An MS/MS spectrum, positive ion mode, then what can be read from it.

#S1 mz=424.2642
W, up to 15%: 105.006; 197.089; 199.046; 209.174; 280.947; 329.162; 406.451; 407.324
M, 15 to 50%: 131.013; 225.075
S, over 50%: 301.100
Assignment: Ion formula C30H34NO+; adduct and structure open. A better scan would help confirm this. Much of the strong signal is not assigned to this ion. Elutes at 592 s.

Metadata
Organism: Homo sapiens
Instrument: LTQ Orbitrap Velos
Treatment: mock infection
Material: cells
Strain: HEK293T-ACE2
Dataset: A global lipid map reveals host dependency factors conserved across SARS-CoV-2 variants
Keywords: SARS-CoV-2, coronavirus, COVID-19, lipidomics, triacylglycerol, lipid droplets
